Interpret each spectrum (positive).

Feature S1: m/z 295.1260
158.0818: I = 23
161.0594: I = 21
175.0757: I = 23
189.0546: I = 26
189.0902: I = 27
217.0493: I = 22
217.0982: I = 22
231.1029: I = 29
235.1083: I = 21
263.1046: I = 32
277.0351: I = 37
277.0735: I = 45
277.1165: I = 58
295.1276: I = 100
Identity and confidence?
Mass differences fit H2O to 277.1165. Low-mass fragments fit 158.0818 C7H12NO3+. RT 3.0 min.

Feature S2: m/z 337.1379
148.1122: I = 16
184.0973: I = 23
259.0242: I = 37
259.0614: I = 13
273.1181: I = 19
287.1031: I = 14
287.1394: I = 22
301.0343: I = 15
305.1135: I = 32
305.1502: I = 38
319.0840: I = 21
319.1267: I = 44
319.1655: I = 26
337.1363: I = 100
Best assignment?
Mass differences fit CH4O to 305.1135. Low-mass fragments fit 148.1122 C10H14N+. RT 3.0 min.

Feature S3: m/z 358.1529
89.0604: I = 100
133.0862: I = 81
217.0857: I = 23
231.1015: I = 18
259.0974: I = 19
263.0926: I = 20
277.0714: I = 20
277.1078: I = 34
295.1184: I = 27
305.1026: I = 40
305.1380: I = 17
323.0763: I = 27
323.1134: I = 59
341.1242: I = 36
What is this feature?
Low-mass fragments fit 89.0604 C4H9O2+. Often a marker: 89.0604 (polyethylene glycol unit); isomers are possible. RT 3.0 min.

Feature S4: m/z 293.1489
114.0918: I = 30 "C6H12NO+ (loss of C9H9NO3)"
120.0813: I = 19 "C8H10N+ (loss of C7H11NO4)"
121.0650: I = 10 "C8H9O+ (loss of C7H12N2O3)"
147.0920: I = 13 "C9H11N2+ (loss of C6H10O4)"
229.0494: I = 9
233.0441: I = 11
247.0591: I = 8
247.0950: I = 9
261.1247: I = 16 "C14H17N2O3+ (loss of CH4O)"
275.0196: I = 14
275.0565: I = 12
275.1003: I = 11
275.1398: I = 13 "C15H19N2O3+ (loss of H2O)"
293.1505: I = 100 "C15H21N2O4+ (precursor)"
Best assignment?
Ion formula C15H21N2O4+; adduct and structure open. A better scan would help confirm this. Confidence 0.92. RT 3.0 min.
Possible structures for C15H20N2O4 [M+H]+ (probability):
  Bripiodionen, CC(C)C1OC(=C2C(=O)C(CC(N)=O)N=C2O)C=CC1C 0.13
  Epiderstatin, CC1CC(C)C(O)=NC1=CC(=O)CC1CC(=O)N=C(O)C1 0.10
  CC1CC(C)C(O)=C(C(=N)CC2CC(=O)NC(=O)C2)C1=O 0.03
  not listed 0.74

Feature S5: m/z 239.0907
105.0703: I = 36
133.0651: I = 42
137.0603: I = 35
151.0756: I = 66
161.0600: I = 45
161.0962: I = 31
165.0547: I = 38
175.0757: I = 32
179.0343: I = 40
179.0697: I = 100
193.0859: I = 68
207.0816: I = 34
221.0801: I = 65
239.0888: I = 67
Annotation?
Mass differences fit H2O to 221.0801, CH2O2 to 193.0859, C2H4O2 to 179.0697, CH2O2 + H2O to 175.0757. Low-mass fragments fit 105.0703 C8H9+. RT 3.0 min.

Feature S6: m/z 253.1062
147.0806: I = 52 "C10H11O+ (loss of C3H6O4)"
151.0513: I = 47
161.0598: I = 37 "C10H9O2+ (loss of C3H8O3)"
165.0546: I = 39 "C9H9O3+ (loss of C4H8O2)"
165.0910: I = 36 "C10H13O2+ (loss of C3H4O3)"
175.0754: I = 52 "C11H11O2+ (loss of C2H6O3)"
189.0907: I = 53
193.0495: I = 45 "C10H9O4+ (loss of C3H8O)"
193.0621: I = 100
193.0871: I = 54 "C11H13O3+ (loss of C2H4O2)"
207.0645: I = 40
207.1010: I = 50
235.0985: I = 36 "C13H15O4+ (loss of H2O)"
253.1087: I = 68 "C13H17O5+ (precursor)"
What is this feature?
Best ion formula, uncertain: C13H17O5+. Confidence 0.84. RT 3.1 min.

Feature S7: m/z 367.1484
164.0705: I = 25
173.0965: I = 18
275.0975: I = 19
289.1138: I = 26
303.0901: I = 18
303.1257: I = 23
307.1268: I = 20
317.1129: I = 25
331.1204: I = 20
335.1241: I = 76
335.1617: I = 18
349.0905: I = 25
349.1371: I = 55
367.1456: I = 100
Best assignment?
Mass differences fit CH4O to 335.1241, C8H13NO5 to 164.0705. Tentative formulas, best first: C15H24N2NaO7+ (59% of fragment height); C21H23N2O2S+ (55% of fragment height). RT 3.1 min.

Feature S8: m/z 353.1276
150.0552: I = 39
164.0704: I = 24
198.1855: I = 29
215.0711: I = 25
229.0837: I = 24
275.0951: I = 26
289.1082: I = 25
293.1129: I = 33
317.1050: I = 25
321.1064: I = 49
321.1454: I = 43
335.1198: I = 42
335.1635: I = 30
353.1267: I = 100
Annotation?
Likely metal adduct ion. Confidence 0.53. RT 3.1 min.

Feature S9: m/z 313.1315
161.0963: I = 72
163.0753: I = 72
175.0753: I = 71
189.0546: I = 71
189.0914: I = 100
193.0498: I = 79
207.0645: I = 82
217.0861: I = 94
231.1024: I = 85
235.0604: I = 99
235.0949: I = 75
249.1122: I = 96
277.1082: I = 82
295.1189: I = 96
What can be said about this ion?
Likely calcium adduct ion: CaC12H26O5Na+. Confidence 0.56. RT 3.1 min.

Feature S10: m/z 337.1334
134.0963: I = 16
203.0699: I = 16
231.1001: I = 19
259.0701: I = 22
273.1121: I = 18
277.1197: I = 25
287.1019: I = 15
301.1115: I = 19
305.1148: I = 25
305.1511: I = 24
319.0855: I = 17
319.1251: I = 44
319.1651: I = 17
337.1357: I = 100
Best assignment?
Likely calcium adduct ion: CaC17H24NO2Na+. Confidence 0.65. RT 3.1 min.

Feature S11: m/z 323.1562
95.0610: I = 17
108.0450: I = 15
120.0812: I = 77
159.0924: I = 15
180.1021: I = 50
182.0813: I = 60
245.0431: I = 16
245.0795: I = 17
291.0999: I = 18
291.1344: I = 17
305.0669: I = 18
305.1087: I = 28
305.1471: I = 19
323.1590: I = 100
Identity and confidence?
Mass differences fit H2O to 305.1471. Low-mass fragments fit 159.0924 C10H11N2+, 120.0812 C8H10N+, 108.0450 C6H6NO+, 95.0610 C5H7N2+. Often a marker: 159.0924 (tryptophan immonium), 120.0812 (phenylalanine immonium); isomers are possible. Tentative formulas, best first: C11H23N4O7+ (60% of fragment height). RT 3.1 min.

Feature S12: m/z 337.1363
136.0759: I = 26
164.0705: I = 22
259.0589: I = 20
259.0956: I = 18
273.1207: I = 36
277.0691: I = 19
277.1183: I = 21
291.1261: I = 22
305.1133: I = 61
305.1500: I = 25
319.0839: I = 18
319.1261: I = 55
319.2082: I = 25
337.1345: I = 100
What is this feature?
Mass differences fit H2O to 319.1261, CH2O2 + H2O to 273.1207. Tentative formulas, best first: C14H22N2NaO6+ (81% of fragment height). RT 3.1 min.

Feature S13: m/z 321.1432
108.0449: I = 39 "C6H6NO+"
122.0604: I = 10 "C7H8NO+ (loss of C9H13NO4)"
138.0552: I = 13 "C7H8NO2+ (loss of C9H13NO3)"
140.0708: I = 34 "C7H10NO2+ (loss of C9H11NO3)"
150.0552: I = 15 "C8H8NO2+ (loss of C8H13NO3)"
164.0705: I = 7 "C9H10NO2+ (loss of C7H11NO3)"
182.0815: I = 70 "C9H12NO3+ (loss of C7H9NO2)"
229.1359: I = 8
289.1548: I = 100
303.0559: I = 9
303.0923: I = 10
303.1319: I = 11
304.1179: I = 16 "C16H18NO5+ (loss of NH3)"
321.1429: I = 35 "C16H21N2O5+ (precursor)"
Identity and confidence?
Ion formula C16H21N2O5+; adduct and structure open. A better scan would help confirm this. Confidence 0.90. RT 3.1 min.

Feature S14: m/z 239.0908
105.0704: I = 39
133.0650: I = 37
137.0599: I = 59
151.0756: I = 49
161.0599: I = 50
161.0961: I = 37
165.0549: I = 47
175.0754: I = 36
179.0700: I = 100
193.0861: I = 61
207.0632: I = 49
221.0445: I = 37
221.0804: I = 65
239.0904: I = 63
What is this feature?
Mass differences fit H2O to 221.0804, CH2O2 to 193.0861, C2H4O2 to 179.0700, CH2O2 + H2O to 175.0754. Low-mass fragments fit 105.0704 C8H9+. RT 3.1 min.

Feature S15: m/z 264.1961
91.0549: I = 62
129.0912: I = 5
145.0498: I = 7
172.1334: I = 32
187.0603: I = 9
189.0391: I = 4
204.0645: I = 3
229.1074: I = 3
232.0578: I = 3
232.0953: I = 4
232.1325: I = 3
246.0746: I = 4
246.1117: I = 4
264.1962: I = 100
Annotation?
Low-mass fragments fit 91.0549 C7H7+. Often a marker: 91.0549 (benzyl or tropylium); isomers are possible. Tentative formulas, best first: C16H26NO2+ (34% of fragment height). RT 3.2 min.

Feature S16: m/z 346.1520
162.0779: I = 11 "C7H8N5+ (loss of C9H12O4)"
190.0727: I = 59 "C8H8N5O+ (loss of C8H12O3)"
205.0861: I = 10 "C12H13O3+ (loss of C4H7N5O)"
222.0989: I = 100 "C9H12N5O2+ (loss of C7H8O2)"
233.0812: I = 12 "C13H13O4+ (loss of C3H7N5)"
247.0968: I = 10
251.0917: I = 10
265.1078: I = 15 "C12H15N3O4+•"
279.0872: I = 11
293.1027: I = 18
293.1388: I = 11 "C14H19N3O4+•"
311.1131: I = 25
311.1494: I = 9
329.1237: I = 9
What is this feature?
Best ion formula, uncertain: C16H20N5O4+. A better scan would help confirm this. Confidence 0.68. RT 3.2 min.
Possible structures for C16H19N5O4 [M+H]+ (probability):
  N=C(N)NCCCC(NC(=O)C(=O)c1c[nH]c2ccccc12)C(=O)O 0.16
  not listed 0.84

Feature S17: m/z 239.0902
133.0651: I = 33 "C9H9O+ (loss of C3H6O4)"
137.0600: I = 55 "C8H9O2+ (loss of C4H6O3)"
147.0806: I = 31 "C10H11O+ (loss of C2H4O4)"
151.0756: I = 40 "C9H11O2+ (loss of C3H4O3)"
161.0599: I = 42 "C10H9O2+ (loss of C2H6O3)"
161.0960: I = 36 "C11H13O+ (loss of CH2O4)"
165.0547: I = 32 "C9H9O3+ (loss of C3H6O2)"
179.0698: I = 100
179.1058: I = 30
193.0499: I = 32 "C10H9O4+ (loss of C2H6O)"
193.0861: I = 64 "C11H13O3+ (loss of CH2O2)"
207.0630: I = 50
221.1158: I = 41
239.0928: I = 51 "C12H15O5+ (precursor)"
Which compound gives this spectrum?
Best ion formula, uncertain: C12H15O5+. Confidence 0.62. RT 3.2 min.

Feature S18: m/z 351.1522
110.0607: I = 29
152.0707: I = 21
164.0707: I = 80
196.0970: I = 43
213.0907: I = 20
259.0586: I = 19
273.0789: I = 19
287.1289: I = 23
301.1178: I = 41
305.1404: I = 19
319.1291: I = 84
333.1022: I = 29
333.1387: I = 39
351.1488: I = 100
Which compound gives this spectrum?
Low-mass fragments fit 110.0607 C6H8NO+. Tentative formulas, best first: C15H24N2NaO6+ (72% of fragment height). RT 3.3 min.

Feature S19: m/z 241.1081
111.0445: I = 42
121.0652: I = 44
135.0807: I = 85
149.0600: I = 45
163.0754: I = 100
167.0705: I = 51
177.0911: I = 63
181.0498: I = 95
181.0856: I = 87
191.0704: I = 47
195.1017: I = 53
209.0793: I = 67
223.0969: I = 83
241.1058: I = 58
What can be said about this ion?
No confident match or formula. RT 3.3 min.

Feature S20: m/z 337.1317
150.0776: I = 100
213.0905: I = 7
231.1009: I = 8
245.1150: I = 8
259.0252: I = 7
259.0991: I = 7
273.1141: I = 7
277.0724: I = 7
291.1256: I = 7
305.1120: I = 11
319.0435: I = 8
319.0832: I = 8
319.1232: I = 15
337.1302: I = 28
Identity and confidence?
Mass differences fit H2O to 319.1232. RT 3.3 min.

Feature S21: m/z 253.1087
119.0860: I = 45 "C9H11+ (loss of C4H6O5)"
147.0806: I = 61 "C10H11O+ (loss of C3H6O4)"
161.0961: I = 50 "C11H13O+ (loss of C2H4O4)"
165.0914: I = 42 "C10H13O2+ (loss of C3H4O3)"
175.0754: I = 81 "C11H11O2+ (loss of C2H6O3)"
189.0912: I = 49 "C12H13O2+ (loss of CH2O2 + H2O)"
193.0492: I = 77
193.0855: I = 91
199.0715: I = 79
207.1014: I = 57 "C12H15O3+ (loss of CH2O2)"
221.0448: I = 44
221.0788: I = 64
235.0961: I = 88
253.1072: I = 100 "C13H17O5+ (precursor)"
Annotation?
Best ion formula, uncertain: C13H17O5+. A better scan would help confirm this. Confidence 0.80. RT 3.3 min.

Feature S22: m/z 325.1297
150.0775: I = 64
187.0751: I = 41
201.0911: I = 54 "C13H13O2+ (loss of C3H8O5)"
215.1070: I = 49 "C14H15O2+ (loss of C2H6O5)"
219.0648: I = 45
219.1008: I = 45
233.0442: I = 43
247.0596: I = 66
247.0949: I = 53
261.1099: I = 54
265.0706: I = 45 "C13H13O6+ (loss of C3H8O)"
289.1078: I = 49 "C16H17O5+ (loss of 2 H2O)"
307.1196: I = 60 "C16H19O6+ (loss of H2O)"
325.1287: I = 100 "C16H21O7+ (precursor)"
Best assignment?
Best ion formula, uncertain: C16H21O7+. A better scan would help confirm this. Confidence 0.74. RT 3.3 min.

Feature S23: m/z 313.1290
161.0963: I = 57 "C11H13O+ (loss of C4H8O6)"
175.0753: I = 65 "C11H11O2+ (loss of C4H10O5)"
189.0910: I = 73 "C12H13O2+ (loss of C3H8O5)"
193.0492: I = 62
193.0858: I = 59 "C11H13O3+ (loss of C4H8O4)"
203.0710: I = 57 "C12H11O3+ (loss of C3H10O4)"
207.1013: I = 62 "C12H15O3+ (loss of C3H6O4)"
217.0862: I = 76 "C13H13O3+ (loss of C2H8O4)"
221.0448: I = 59
221.0794: I = 57
235.0596: I = 60
235.0958: I = 100
249.1107: I = 58
277.1084: I = 55 "C15H17O5+ (loss of 2 H2O)"
Identity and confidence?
C15H21O7+; most likely C15H20O7 as [M+H]+. No structure assigned. Confidence 0.94. RT 3.3 min.

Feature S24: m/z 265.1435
131.0705: I = 100 "C6H11O3+ (loss of C9H10O)"
159.0805: I = 29 "C11H11O+ (loss of C4H10O3)"
159.1169: I = 22 "C12H15+ (loss of C3H6O4)"
163.0755: I = 21 "C10H11O2+ (loss of C5H10O2)"
177.0910: I = 30 "C11H13O2+ (loss of C4H8O2)"
205.0492: I = 41
205.0850: I = 49
205.1219: I = 29
219.1011: I = 34
233.0437: I = 26
247.0589: I = 27
247.0982: I = 33
247.1340: I = 30 "C15H19O3+ (loss of H2O)"
265.1449: I = 42 "C15H21O4+ (precursor)"
Identity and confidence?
C15H21O4+; most likely C15H20O4 as [M+H]+. No structure assigned. A better scan would help confirm this. Confidence 0.74. RT 3.4 min.

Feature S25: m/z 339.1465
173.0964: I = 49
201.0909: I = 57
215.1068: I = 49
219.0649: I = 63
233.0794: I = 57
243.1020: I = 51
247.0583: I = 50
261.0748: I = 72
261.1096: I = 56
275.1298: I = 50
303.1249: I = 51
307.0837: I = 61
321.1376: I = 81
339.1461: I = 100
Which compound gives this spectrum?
Likely metal adduct ion. Confidence 0.51. RT 3.4 min.

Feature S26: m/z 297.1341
163.0753: I = 57 "C10H11O2+ (loss of C5H10O4)"
173.0963: I = 64 "C12H13O+ (loss of C3H8O5)"
177.0548: I = 75 "C10H9O3+ (loss of C5H12O3)"
177.0910: I = 58 "C11H13O2+ (loss of C4H8O4)"
191.0688: I = 61
191.1072: I = 61 "C12H15O2+ (loss of C3H6O4)"
205.0497: I = 65
219.0653: I = 97 "C12H11O4+ (loss of C3H10O2)"
219.1011: I = 100
233.1171: I = 74 "C14H17O3+ (loss of CH2O2 + H2O)"
237.0764: I = 82 "C12H13O5+ (loss of C3H8O)"
261.1119: I = 55 "C15H17O4+ (loss of 2 H2O)"
279.1238: I = 84 "C15H19O5+ (loss of H2O)"
297.1338: I = 74 "C15H21O6+ (precursor)"
Annotation?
C15H21O6+; most likely C15H20O6 as [M+H]+. No structure assigned. Confidence 0.78. RT 3.4 min.

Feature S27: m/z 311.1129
177.0910: I = 37 "C11H13O2+ (loss of C4H6O5)"
191.0698: I = 41
205.0855: I = 38
215.1066: I = 41 "C14H15O2+ (loss of CH4O5)"
233.0807: I = 60 "C13H13O4+ (loss of C2H6O3)"
233.1170: I = 44 "C14H17O3+ (loss of CH2O4)"
247.1330: I = 100
251.0898: I = 35
275.1287: I = 75
279.0876: I = 34 "C14H15O6+ (loss of CH4O)"
279.1343: I = 35
293.1026: I = 34 "C15H17O6+ (loss of H2O)"
293.1391: I = 74
311.1112: I = 40 "C15H19O7+ (precursor)"
Annotation?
Ion formula C15H19O7+; adduct and structure open. Another ion of the same compound would help confirm this. Confidence 0.94. RT 3.4 min.

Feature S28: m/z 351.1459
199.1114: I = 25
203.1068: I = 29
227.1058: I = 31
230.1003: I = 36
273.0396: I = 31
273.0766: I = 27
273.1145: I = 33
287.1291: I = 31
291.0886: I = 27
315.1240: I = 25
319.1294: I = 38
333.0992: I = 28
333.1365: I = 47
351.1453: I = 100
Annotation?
Ion formula C18H23O7+; adduct and structure open. A better scan would help confirm this. RT 3.4 min.

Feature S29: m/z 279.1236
159.0807: I = 24 "C11H11O+ (loss of C4H8O4)"
173.0963: I = 36 "C12H13O+ (loss of C3H6O4)"
187.0391: I = 33
187.1120: I = 23 "C13H15O+ (loss of C2H4O4)"
191.0699: I = 25
191.1067: I = 25 "C12H15O2+ (loss of C3H4O3)"
201.0910: I = 35 "C13H13O2+ (loss of C2H6O3)"
215.1068: I = 27 "C14H15O2+ (loss of CH2O2 + H2O)"
219.0639: I = 38
219.0995: I = 41
233.1168: I = 33
261.0766: I = 48
261.1130: I = 44 "C15H17O4+ (loss of H2O)"
279.1227: I = 100 "C15H19O5+ (precursor)"
Which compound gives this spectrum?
Ion formula C15H19O5+; adduct and structure open. Confidence 1.00. RT 3.5 min.

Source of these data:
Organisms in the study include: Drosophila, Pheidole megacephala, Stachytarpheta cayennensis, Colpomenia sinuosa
Mass spectrometer: Q Exactive
Preparation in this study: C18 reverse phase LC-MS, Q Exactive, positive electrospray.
Sample metadata: method: C18 reverse phase, positive mode, Q Exactive; extract: methanol (100%); material: seawater dissolved organic matter; latitude and longitude as deposited: 21.64 N, 158.06 W
Title: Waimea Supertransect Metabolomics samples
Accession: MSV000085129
